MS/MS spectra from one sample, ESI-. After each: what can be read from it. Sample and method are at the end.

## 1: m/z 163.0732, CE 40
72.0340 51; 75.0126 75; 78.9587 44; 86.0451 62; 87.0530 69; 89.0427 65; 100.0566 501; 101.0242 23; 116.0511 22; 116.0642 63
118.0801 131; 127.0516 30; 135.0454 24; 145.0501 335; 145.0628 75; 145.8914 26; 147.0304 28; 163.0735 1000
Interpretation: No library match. No formula scored well. Precursor loses H2O to 145.0628. Retention time: 524 s.

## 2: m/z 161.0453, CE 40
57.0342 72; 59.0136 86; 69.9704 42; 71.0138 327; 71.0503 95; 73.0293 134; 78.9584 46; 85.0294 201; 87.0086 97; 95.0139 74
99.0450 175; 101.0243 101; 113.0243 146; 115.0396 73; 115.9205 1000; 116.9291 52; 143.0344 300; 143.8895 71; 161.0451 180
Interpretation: Composition C6H9O5-; not identified further. Retention time: 520 s.

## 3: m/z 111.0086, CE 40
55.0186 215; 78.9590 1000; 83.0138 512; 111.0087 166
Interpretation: Best ion formula, uncertain: C5H3O3-. This scan alone may not settle the call. Retention time: 522 s.

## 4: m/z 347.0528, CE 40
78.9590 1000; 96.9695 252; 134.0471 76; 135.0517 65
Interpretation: Likely inorganic or metal-containing ion. The spectrum may be mixed. Retention time: 520 s.

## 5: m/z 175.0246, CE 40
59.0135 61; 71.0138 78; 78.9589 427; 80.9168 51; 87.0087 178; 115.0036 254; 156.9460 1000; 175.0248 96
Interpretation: Composition C6H7O6-; not identified further. Some main peaks are unassigned, so the spectrum may be mixed. The spectrum may be mixed. Retention time: 521 s.

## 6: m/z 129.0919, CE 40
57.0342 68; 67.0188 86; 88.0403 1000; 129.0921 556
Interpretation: C7H13O2-; most likely C7H14O2 as [M-H]-. No structure assigned. Some main peaks are unassigned, so the spectrum may be mixed. The spectrum may be mixed. Retention time: 520 s.

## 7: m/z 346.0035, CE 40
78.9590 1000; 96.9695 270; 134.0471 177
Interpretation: Likely inorganic or metal-containing ion. The spectrum may be mixed. Retention time: 522 s.

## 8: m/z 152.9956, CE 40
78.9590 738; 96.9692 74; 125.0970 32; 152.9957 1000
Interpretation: Likely inorganic or metal-containing ion. Retention time: 521 s.

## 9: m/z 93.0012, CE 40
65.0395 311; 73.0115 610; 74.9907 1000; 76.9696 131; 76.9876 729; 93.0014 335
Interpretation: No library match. No formula scored well. Precursor loses H2O to 74.9907. The spectrum may be mixed. Retention time: 523 s.

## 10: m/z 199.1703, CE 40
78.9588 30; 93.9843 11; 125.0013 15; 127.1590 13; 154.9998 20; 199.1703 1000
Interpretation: Composition C12H23O2-; not identified further. Retention time: 523 s.

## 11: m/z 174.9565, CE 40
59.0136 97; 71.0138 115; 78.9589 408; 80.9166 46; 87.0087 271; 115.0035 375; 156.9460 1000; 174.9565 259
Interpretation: Likely Medronic acid, O=P(O)(O)CP(=O)(O)O (CH6O6P2, [M-H]-). Class: Organic phosphonic acids and derivatives. The spectrum may be mixed. Retention time: 519 s.
Possible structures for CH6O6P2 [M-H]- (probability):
- Medronic acid, O=P(O)(O)CP(=O)(O)O (0.70)
- [hydroxy(hydroxymethyl)phosphoryl]phosphonic acid, O=P(O)(O)P(=O)(O)CO (0.04)
- not listed (0.26)

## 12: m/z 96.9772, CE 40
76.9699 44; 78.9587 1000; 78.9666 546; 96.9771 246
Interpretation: Likely inorganic or metal-containing ion. The spectrum may be mixed. Retention time: 527 s.

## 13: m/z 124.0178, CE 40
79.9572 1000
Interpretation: Likely inorganic or metal-containing ion. The spectrum may be mixed. Retention time: 523 s.

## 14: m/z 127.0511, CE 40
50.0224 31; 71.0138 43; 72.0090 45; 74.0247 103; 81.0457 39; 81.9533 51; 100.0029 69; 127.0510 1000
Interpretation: Best ion formula, uncertain: C5H7N2O2-. The spectrum may be mixed. Retention time: 526 s.

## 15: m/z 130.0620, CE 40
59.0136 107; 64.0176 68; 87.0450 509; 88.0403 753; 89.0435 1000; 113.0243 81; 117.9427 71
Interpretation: C4H8N3O2-; most likely C4H9N3O2 as [M-H]-. No structure assigned. Retention time: 519 s.

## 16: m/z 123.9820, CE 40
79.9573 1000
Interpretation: Likely inorganic or metal-containing ion. The spectrum may be mixed. Retention time: 520 s.

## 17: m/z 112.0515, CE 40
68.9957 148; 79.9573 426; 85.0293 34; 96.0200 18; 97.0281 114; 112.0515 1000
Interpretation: Composition C4H6N3O-; not identified further. This scan alone may not settle the call. The spectrum may be mixed. Retention time: 519 s.

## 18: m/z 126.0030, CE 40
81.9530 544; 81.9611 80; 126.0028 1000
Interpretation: Likely inorganic or metal-containing ion. Retention time: 523 s.

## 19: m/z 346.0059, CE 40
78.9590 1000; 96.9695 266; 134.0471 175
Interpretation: Likely inorganic or metal-containing ion. The spectrum may be mixed. Retention time: 524 s.

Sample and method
Acquired on: Thermo Q Exactive HF-X Orbitrap
Run details: method: data-dependent MS/MS, negative mode; run type: pooled QC; chromatography: HILIC; SeQuant ZIC- pHILIC (150 x 2.1mm,5um); material: Brain
Data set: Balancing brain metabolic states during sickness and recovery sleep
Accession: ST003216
